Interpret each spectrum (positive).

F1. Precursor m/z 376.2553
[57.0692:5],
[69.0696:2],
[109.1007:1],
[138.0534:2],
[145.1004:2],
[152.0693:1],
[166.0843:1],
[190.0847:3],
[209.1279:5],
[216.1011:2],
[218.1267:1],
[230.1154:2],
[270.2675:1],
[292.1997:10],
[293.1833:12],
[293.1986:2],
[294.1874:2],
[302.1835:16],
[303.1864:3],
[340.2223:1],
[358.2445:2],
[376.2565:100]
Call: Likely CC(C)(C)C(=O)Nc1cc(NC(=O)C(C)(C)C)cc(NC(=O)C(C)(C)C)c1 (C21H33N3O3, [M+H]+). (p = 0.72). tR 8.2 min.
Structure candidates for C21H33N3O3 [M+H]+, most likely first: CC(C)(C)C(=O)Nc1cc(NC(=O)C(C)(C)C)cc(NC(=O)C(C)(C)C)c1 (72%); none of these (28%)
Peak formulas, by exact mass: 376.2565 C21H34N3O3+ (precursor); 302.1835 C17H24N3O2+ loss of C4H10O; 293.1986 C20H25N2+ loss of CH9NO3; 293.1833 C16H25N2O3+ loss of C5H9N; 292.1997 C16H26N3O2+ (*Nc1cc(NC(=O)C(C)(C)C)cc(NC(=O)C(C)(C)C)c1); 230.1154 C14H16NO2+ loss of C7H18N2O; 218.1267 C12H16N3O+ loss of C9H18O2; 216.1011 C13H14NO2+ loss of C8H20N2O; 209.1279 C11H17N2O2+ loss of C10H17NO; 190.0847 C11H12NO2+ loss of C10H22N2O; 152.0693 C8H10NO2+; 145.1004 C11H13+; 138.0534 C7H8NO2+; 109.1007 C8H13+; 69.0696 C5H9+; 57.0692 C4H9+ (*C(C)(C)C)

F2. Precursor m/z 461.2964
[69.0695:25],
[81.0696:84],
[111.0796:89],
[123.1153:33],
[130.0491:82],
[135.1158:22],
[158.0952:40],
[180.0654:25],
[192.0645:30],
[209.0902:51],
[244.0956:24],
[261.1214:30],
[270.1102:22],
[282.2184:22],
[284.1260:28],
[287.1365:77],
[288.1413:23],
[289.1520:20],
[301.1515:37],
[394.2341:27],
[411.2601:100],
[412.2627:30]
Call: By mass alone: 158.0952 C11H12N+, 135.1158 C10H15+, 130.0491 C5H8NO3+, 81.0696 C6H9+, 69.0695 C5H9+. Formula candidates: C26H41N2O5+ (score 0.47, explains 88%). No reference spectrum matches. tR 8.3 min.

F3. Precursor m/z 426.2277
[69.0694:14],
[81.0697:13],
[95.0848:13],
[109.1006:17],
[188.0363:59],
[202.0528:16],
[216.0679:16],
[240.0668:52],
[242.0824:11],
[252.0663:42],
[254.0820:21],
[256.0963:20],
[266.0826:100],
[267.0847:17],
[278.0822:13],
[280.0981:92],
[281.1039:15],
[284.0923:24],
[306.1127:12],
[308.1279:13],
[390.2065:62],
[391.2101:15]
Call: Ion formula probably C22H36NO5S+. (p = 0.55). tR 8.3 min.
Peak formulas, by exact mass: 390.2065 C22H32NO3S+ loss of 2 H2O; 284.0923 C13H18NO4S+ loss of C9H18O; 280.0981 C14H18NO3S+ loss of C8H18O2; 266.0826 C13H16NO3S+ loss of C9H20O2; 254.0820 C12H16NO3S+ loss of C10H20O2; 252.0663 C12H14NO3S+ loss of C10H22O2; 242.0824 C11H16NO3S+ loss of C11H20O2; 240.0668 C11H14NO3S+ loss of C11H22O2; 216.0679 C9H14NO3S+; 202.0528 C8H12NO3S+; 188.0363 C7H10NO3S+; 109.1006 C8H13+; 95.0848 C7H11+; 81.0697 C6H9+; 69.0694 C5H9+

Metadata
Listed for the study as a whole: Taonia atomaria, Dictyota dichotoma, Dictyota spiralis, Padina pavonica
Mass spectrometer: HR-LCMS q-Tof
Study design: Surface extracts (5 s methanol) and total extracts (24 h methanol) of four brown algae species were profiled by LC-MS. The design allows comparison of surface versus whole-tissue metabolomes across species.
Material: brown alga thallus
Title: 4 seaweed surface and total metabolome Villefranche CMAPO project
MassIVE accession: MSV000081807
